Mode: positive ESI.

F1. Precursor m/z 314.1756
200.1071 100.0 C13H14NO+
72.0805 52.1 C4H10N+
314.1735 36.5 C19H24NO3+ precursor
84.0805 30.8 C5H10N+
70.0648 23.6 C4H8N+
120.0804 21.1 C8H10N+
194.1903 18.5
137.0231 12.2 C7H5O3+
86.0961 11.9 C5H12N+
241.1338 10.1
180.1746 9.2
91.0539 8.2 C7H7+
144.0806 7.6 C10H10N+
69.0695 7.0 C5H9+
192.1746 6.1
169.0974 6.0
139.0866 5.9
141.1020 5.3
202.0696 5.1
200.1282 4.1 C10H18NO3+
82.0651 4.1 C5H8N+
138.1277 3.9
129.1024 3.8
189.1032 3.8
103.0539 3.7
73.0645 3.7
177.1638 3.6
107.0489 3.5
Best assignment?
Ion formula probably C19H24NO3+. RT 319 s.

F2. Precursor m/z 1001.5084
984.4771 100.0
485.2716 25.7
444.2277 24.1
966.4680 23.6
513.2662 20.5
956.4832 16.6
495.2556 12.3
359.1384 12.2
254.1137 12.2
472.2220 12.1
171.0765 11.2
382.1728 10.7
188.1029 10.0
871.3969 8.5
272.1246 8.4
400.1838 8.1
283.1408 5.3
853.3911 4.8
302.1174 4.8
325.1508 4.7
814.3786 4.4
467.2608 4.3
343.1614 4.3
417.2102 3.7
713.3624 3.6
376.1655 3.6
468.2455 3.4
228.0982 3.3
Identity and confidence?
Neutral losses: H2O + NH3 to 966.4680, CH3NO to 956.4832. Fragments with one fitting formula: 171.0765 C7H11N2O3+. Formula: undetermined. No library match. RT 319 s.

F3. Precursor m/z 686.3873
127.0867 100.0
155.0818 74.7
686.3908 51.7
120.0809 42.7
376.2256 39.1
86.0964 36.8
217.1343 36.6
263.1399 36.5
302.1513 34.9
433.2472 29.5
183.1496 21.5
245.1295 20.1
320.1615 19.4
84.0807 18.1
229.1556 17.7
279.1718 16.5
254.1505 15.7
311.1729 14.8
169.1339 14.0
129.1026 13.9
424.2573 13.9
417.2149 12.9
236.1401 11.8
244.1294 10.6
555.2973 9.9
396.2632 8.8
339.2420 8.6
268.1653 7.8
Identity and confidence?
Fragments with one fitting formula: 169.1339 C9H17N2O+, 155.0818 C7H11N2O2+, 129.1026 C6H13N2O+, 127.0867 C6H11N2O+, 120.0809 C8H10N+, 86.0964 C5H12N+, 84.0807 C5H10N+. Often a marker: 120.0809 (phenylalanine immonium), 86.0964 (leucine or isoleucine immonium), 84.0807 (lysine or pipecolate immonium); isomers are possible. Tentative formulas, best first: C33H56N3O12+, score 0.14. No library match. RT 321 s.

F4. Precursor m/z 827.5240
211.1443 100.0 C11H19N2O2+
310.2127 90.3 C16H28N3O3+
183.1492 87.3 C10H19N2O+
393.2498 53.5
615.3685 36.6 C23H51N8O11+
704.4662 32.9 C33H64N6O10+•
522.3634 31.2
492.3160 28.0
411.2601 25.4
256.1294 22.9 C11H18N3O4+
423.2960 21.1
510.3271 17.9
213.1598 17.6 C11H21N2O2+
605.4008 16.8
722.4764 15.7 C33H66N6O11+•
185.1646 15.0 C10H21N2O+
623.4108 14.6
409.2811 14.1
201.1239 11.0 C9H17N2O3+
282.1813 10.8 C14H24N3O3+
494.3679 9.2
282.2180 8.9 C15H28N3O2+
609.3979 8.8
173.1287 8.3 C8H17N2O2+
239.1030 6.8 C11H15N2O4+
229.1547 6.8 C11H21N2O3+
482.3286 6.7
395.3069 6.4 C26H39N2O+
Identity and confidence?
Ion formula probably C39H71N8O11+. RT 304 s.
Candidates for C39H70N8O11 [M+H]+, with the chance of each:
  CCC(C)C(NC(=O)C1CCCN1CC(O)C(CC(C)C)NC(=O)C(CC(N)=O)NC(=O)C(CC(C)C)NC(=O)C(CO)NC(C)=O)C(=O)NC(C(=O)OC)C(C)C (13%)
  something else (87%)

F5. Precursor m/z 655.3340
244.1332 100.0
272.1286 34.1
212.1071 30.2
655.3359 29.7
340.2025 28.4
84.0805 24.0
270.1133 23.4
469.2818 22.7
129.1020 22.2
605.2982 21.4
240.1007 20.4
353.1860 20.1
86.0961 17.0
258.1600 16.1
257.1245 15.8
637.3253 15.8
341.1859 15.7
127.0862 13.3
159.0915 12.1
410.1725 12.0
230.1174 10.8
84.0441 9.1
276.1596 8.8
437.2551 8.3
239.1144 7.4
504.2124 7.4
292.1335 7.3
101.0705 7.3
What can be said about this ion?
Fragments with one fitting formula: 159.0915 C10H11N2+, 101.0705 C4H9N2O+, 86.0961 C5H12N+, 84.0805 C5H10N+, 84.0441 C4H6NO+. Often a marker: 86.0961 (leucine or isoleucine immonium), 84.0805 (lysine or pipecolate immonium); isomers are possible. Tentative formulas, best first: C34H47N4O9+, score 0.15. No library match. RT 304 s.

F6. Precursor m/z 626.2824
86.0964 100.0 C5H12N+
253.1188 64.4 C12H17N2O4+
166.0865 37.2 C9H12NO2+
261.0876 33.3 C13H13N2O4+
374.1723 20.9 C19H24N3O5+
461.2035 17.2 C22H29N4O7+
120.0808 16.7 C8H10N+
207.1134 13.5 C11H15N2O2+
229.1553 8.9 C11H21N2O3+
302.1508 8.0 C16H20N3O3+
127.0867 7.7 C6H11N2O+
201.1237 7.3 C9H17N2O3+
443.1935 6.9 C22H27N4O6+
84.0807 5.8 C5H10N+
155.0815 5.0 C7H11N2O2+
286.1769 4.7 C13H24N3O4+
399.2244 4.6 C18H31N4O6+
191.0821 3.9
143.1181 3.6
219.0769 3.6
359.1717 3.4
116.0706 3.2
159.0919 3.1
346.1755 3.0
235.1084 2.8
183.1493 2.7
136.0758 2.5
348.1925 2.4
Identity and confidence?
Ion C31H40N5O9+, likely [M+H]+ of C31H39N5O9; structure open. RT 310 s.

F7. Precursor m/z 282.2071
236.2011 100.0 C15H26NO+
136.0618 39.6
150.1277 34.2 C10H16N+
168.1384 32.4 C10H18NO+
69.0699 22.4 C5H9+
70.0651 19.0 C4H8N+
84.0808 10.7 C5H10N+
151.1117 10.6 C10H15O+
218.1907 10.5 C15H24N+
81.0699 10.1 C6H9+
98.0965 8.7 C6H12N+
123.1168 8.6 C9H15+
85.0886 7.8
134.0964 7.6 C9H12N+
153.1273 7.4 C10H17O+
86.0964 6.8 C5H12N+
93.0699 5.5 C7H9+
180.1384 4.7 C11H18NO+
67.0543 4.0
124.0756 3.5
206.1000 3.5
72.0808 3.4
140.1435 3.3
166.1224 3.1
121.1013 3.0
107.0855 3.0
95.0856 3.0
79.0543 2.8
Which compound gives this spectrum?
Ion C16H28NO3+, likely [M+H]+ of C16H27NO3; structure open. RT 319 s.

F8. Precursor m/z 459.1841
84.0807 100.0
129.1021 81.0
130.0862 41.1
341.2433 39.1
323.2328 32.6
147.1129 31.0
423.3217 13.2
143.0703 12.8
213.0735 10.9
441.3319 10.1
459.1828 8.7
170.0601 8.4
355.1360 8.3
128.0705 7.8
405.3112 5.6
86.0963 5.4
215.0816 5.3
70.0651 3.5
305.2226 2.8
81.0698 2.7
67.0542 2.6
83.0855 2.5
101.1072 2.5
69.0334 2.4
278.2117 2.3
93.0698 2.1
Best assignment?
Fragments with one fitting formula: 147.1129 C6H15N2O2+, 143.0703 C7H11O3+, 130.0862 C6H12NO2+, 129.1021 C6H13N2O+, 128.0705 C6H10NO2+, 86.0963 C5H12N+, 84.0807 C5H10N+. Often a marker: 84.0807 (lysine or pipecolate immonium); isomers are possible. Formula: undetermined. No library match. RT 317 s.

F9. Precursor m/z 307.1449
84.0809 100.0 C5H10N+
86.0965 77.8 C5H12N+
178.1594 77.3
244.1126 65.2 C18H14N+
128.1071 57.5
180.1751 53.4
235.1812 49.4
136.1123 44.5 C9H14N+
150.1280 43.5
163.1484 37.7
126.0915 26.6 C7H12NO+
277.2284 24.8
263.2124 22.5
121.1014 21.0 C9H13+
230.0970 21.0 C17H12N+
109.1013 17.7 C8H13+
107.0857 17.5 C8H11+
164.1437 16.5
130.0653 16.4 C9H8N+
179.1673 16.0
69.0699 15.6 C5H9+
290.1189 14.2 C19H16NO2+
289.1893 13.9
93.0700 13.8 C7H9+
144.0810 13.2 C10H10N+
70.0652 13.1 C4H8N+
249.1966 13.0
146.0603 12.8 C9H8NO+
What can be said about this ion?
Ion formula probably C19H19N2O2+. The call may need more than this one scan. RT 311 s.
Candidates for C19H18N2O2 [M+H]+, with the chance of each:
  COc1nc(Cc2ccccc2)c(=O)[nH]c1Cc1ccccc1 (34%)
  something else (66%)

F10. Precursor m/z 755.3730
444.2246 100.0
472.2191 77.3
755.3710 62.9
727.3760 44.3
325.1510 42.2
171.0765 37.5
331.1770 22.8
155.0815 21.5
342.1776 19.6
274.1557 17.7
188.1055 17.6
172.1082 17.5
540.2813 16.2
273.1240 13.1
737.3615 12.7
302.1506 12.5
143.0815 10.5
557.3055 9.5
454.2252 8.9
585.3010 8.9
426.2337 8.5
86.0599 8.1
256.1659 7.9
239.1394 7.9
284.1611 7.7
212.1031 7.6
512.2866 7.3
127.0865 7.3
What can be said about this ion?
Neutral losses: H2O to 737.3615, CO to 727.3760. Fragments with one fitting formula: 172.1082 C7H14N3O2+, 171.0765 C7H11N2O3+, 155.0815 C7H11N2O2+, 143.0815 C6H11N2O2+, 127.0865 C6H11N2O+, 86.0599 C4H8NO+. Formula: undetermined. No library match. RT 312 s.

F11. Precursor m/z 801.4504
226.1208 100.0
341.1854 82.8 C20H25N2O3+
120.0816 46.9 C8H10N+
801.4551 27.8 C39H61N8O10+ precursor
330.1847 23.2 C23H24NO+
198.1255 13.1
686.3939 13.0 C30H54N8O10+•
115.0873 11.7 C5H11N2O+
197.1302 11.5
169.1349 10.4
518.3026 10.3 C31H40N3O4+
296.2002 10.2 C20H26NO+
348.1955 8.1 C23H26NO2+
324.1592 7.0 C20H22NO3+
433.2861 6.9 C28H37N2O2+
461.2810 6.2
268.1683 5.4
579.3943 4.9
227.1051 4.5
339.2057 4.4
201.1247 3.9
454.2707 3.8
233.1671 3.7
183.1505 3.6
480.3221 3.6
235.1107 3.2
367.2382 3.1
658.3975 3.0
Identity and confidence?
Ion formula probably C39H61N8O10+. This ion alone may not settle the call. RT 318 s.

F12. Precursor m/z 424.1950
370.2744 100.0
388.2854 37.9
154.0863 35.8 C8H12NO2+
406.2957 31.8
243.1384 28.7 C16H19O2+
74.0236 28.1 C2H4NO2+
424.1950 25.4 C19H31NNaO8+ precursor
324.2690 22.6
364.1735 20.3 C17H27NNaO6+
229.1955 18.6 C17H25+
114.0550 17.5 C5H8NO2+
173.1327 16.2 C13H17+
307.2428 16.1
199.1484 14.7 C15H19+
283.2427 14.0
281.2270 13.4
213.1641 12.8 C16H21+
159.1170 12.5 C12H15+
107.0855 12.4 C8H11+
187.1483 10.7 C14H19+
168.1021 10.2 C9H14NO2+
147.1169 9.8 C11H15+
353.2477 9.7
197.1326 9.4 C15H17+
294.1318 9.3 C13H21NNaO5+
81.0698 8.7 C6H9+
121.1012 8.7 C9H13+
297.2581 8.5
Identity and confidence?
The ion is C19H31NNaO8+. This ion alone may not settle the call. RT 316 s.

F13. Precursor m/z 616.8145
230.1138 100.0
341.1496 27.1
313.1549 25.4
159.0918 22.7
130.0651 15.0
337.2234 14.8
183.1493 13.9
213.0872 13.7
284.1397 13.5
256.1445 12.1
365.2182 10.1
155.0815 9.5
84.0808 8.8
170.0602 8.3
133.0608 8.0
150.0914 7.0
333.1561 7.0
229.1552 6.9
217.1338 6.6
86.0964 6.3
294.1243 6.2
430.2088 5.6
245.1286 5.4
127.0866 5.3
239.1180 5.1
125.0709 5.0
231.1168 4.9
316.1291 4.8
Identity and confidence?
Fragments with one fitting formula: 159.0918 C10H11N2+, 155.0815 C7H11N2O2+, 150.0914 C9H12NO+, 130.0651 C9H8N+, 127.0866 C6H11N2O+, 86.0964 C5H12N+, 84.0808 C5H10N+. Often a marker: 159.0918 (tryptophan immonium); isomers are possible. Formula: undetermined. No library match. RT 305 s.

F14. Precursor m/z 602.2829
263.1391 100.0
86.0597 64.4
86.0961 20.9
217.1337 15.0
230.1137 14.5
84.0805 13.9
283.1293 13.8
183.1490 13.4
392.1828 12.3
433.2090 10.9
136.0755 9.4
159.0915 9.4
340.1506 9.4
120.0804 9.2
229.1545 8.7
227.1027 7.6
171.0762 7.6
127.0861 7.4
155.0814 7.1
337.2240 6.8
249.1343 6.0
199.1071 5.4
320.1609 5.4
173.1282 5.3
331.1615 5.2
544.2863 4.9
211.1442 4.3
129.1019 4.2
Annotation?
Fragments with one fitting formula: 171.0762 C7H11N2O3+, 159.0915 C10H11N2+, 155.0814 C7H11N2O2+, 136.0755 C8H10NO+, 120.0804 C8H10N+, 86.0961 C5H12N+, 86.0597 C4H8NO+, 84.0805 C5H10N+. Often a marker: 86.0961 (leucine or isoleucine immonium); isomers are possible. Formula: undetermined. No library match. RT 308 s.

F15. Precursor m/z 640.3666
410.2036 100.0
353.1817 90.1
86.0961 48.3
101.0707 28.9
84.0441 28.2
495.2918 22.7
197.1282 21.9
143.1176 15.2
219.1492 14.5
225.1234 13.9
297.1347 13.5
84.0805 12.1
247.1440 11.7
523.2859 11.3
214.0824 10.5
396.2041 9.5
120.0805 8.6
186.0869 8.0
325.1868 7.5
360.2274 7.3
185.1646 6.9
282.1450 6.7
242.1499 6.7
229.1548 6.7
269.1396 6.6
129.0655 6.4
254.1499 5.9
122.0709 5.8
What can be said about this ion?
Fragments with one fitting formula: 129.0655 C5H9N2O2+, 122.0709 C6H8N3+, 120.0805 C8H10N+, 101.0707 C4H9N2O+, 86.0961 C5H12N+, 84.0805 C5H10N+, 84.0441 C4H6NO+. Often a marker: 86.0961 (leucine or isoleucine immonium), 84.0441 (glutamate or glutamine fragment); isomers are possible. Formula: undetermined. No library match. RT 314 s.

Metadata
Sample origin: Burkholderia
Instrument: Orbitrap ID-X
This injection: extract: butanol; method: Orbitrap ID-X LC-MS/MS; medium: 2S4G
Title: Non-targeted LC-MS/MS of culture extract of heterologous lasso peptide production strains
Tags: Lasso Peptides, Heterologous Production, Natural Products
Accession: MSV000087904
